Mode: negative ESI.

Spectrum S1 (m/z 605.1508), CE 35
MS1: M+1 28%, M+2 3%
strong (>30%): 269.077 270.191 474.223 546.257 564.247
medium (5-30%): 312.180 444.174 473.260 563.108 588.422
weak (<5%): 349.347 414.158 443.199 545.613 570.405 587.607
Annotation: Best ion formula, uncertain: C28H29O15-. Some main peaks are unassigned, so the spectrum may be mixed. RT = 88.1 min

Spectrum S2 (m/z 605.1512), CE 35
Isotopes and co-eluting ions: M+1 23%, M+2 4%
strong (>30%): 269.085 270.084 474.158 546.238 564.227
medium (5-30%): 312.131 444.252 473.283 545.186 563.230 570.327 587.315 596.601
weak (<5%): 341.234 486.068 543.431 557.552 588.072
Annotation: Best ion formula, uncertain: C28H29O15-. This scan alone may not settle the call. Some main peaks are unassigned, so the spectrum may be mixed. RT = 88.1 min

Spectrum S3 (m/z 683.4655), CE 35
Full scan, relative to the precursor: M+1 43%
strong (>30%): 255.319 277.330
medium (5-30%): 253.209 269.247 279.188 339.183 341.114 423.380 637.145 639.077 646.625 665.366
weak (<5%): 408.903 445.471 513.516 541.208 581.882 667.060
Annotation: Best ion formula, uncertain: C38H68O8P-. Some main peaks are unassigned, so the spectrum may be mixed. RT = 88.1 min

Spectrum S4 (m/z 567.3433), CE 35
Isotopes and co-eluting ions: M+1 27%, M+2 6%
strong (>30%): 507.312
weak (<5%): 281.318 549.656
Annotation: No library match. Formula candidates: C25H51N4O8S- (61% of fragment height). RT = 88.2 min

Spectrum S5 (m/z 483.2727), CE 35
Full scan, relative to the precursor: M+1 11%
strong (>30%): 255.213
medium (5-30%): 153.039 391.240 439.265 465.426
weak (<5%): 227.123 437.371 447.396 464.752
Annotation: Best ion formula, uncertain: C22H44O9P-. This scan alone may not settle the call. RT = 88.2 min

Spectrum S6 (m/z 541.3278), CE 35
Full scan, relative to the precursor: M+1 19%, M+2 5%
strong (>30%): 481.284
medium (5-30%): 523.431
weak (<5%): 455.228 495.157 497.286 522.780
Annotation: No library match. Formula candidates: C31H45N2O6- (40% of fragment height). RT = 88.3 min

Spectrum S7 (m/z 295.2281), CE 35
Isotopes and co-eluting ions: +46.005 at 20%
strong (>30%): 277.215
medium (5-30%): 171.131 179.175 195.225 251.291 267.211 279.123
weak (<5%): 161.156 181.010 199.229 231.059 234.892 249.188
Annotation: Ion C18H31O3-, likely [M-H]- of C18H32O3; structure open. RT = 88.3 min

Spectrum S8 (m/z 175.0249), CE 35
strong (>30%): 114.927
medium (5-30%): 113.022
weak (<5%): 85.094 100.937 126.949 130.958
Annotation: Best ion formula, uncertain: C6H7O6-. Some main peaks are unassigned, so the spectrum may be mixed. RT = 88.4 min

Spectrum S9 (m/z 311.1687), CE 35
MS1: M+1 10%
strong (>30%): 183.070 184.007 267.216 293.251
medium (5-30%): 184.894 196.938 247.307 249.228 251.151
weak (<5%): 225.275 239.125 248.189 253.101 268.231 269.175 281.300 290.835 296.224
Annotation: Best ion formula, uncertain: C17H27O3S-. This scan alone may not settle the call. Some main peaks are unassigned, so the spectrum may be mixed. RT = 88.5 min

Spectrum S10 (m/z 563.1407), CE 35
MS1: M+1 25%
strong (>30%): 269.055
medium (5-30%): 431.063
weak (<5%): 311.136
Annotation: [M-H]- of C28H23ClF2N6O3; best candidate, uncertain: CNC(=O)C12CC1C(n1cnc3c(NCc4cccc(Cl)c4)nc(C#Cc4ccc(F)c(F)c4)nc31)C(O)C2O. RT = 88.6 min.
Ranked candidates for C28H23ClF2N6O3 [M-H]-: CNC(=O)C12CC1C(n1cnc3c(NCc4cccc(Cl)c4)nc(C#Cc4ccc(F)c(F)c4)nc31)C(O)C2O, p=0.60; none of these, p=0.40
Peak assignments: 431.063 C22H10ClF2N6- (C6H12O3 lost)

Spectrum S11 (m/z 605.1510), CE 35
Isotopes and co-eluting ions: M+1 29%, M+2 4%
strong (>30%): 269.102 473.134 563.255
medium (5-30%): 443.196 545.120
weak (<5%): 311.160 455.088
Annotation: Composition C28H29O15-; not identified further. This scan alone may not settle the call. RT = 88.6 min

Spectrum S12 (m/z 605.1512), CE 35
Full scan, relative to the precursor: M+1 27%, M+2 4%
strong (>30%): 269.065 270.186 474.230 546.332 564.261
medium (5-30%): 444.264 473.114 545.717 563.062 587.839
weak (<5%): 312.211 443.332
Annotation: Best ion formula, uncertain: C28H29O15-. This scan alone may not settle the call. Some main peaks are unassigned, so the spectrum may be mixed. RT = 88.7 min

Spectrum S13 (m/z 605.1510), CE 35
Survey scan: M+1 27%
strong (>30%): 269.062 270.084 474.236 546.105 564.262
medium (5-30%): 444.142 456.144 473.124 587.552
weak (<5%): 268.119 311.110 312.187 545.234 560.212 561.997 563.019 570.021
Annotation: Best ion formula, uncertain: C28H29O15-. Some main peaks are unassigned, so the spectrum may be mixed. RT = 88.7 min

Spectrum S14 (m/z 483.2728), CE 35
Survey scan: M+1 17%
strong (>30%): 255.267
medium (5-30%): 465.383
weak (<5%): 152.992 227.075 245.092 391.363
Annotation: Best ion formula, uncertain: C22H44O9P-. This scan alone may not settle the call. Some main peaks are unassigned, so the spectrum may be mixed. RT = 88.8 min

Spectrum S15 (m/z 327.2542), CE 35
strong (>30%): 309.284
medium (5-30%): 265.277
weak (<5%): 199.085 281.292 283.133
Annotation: Best ion formula, uncertain: C19H35O4-. Some main peaks are unassigned, so the spectrum may be mixed. RT = 89.0 min

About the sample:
Listed for the study as a whole: Petroselinum crispum, blank sample
Mass spectrometer: LTQ-FT (Thermo Fisher Scientific)
This injection: tissue: shoot; cultivar: Paramount; organism: Petroselinum crispum
Data set: LC-MS analysis of parsley
Repository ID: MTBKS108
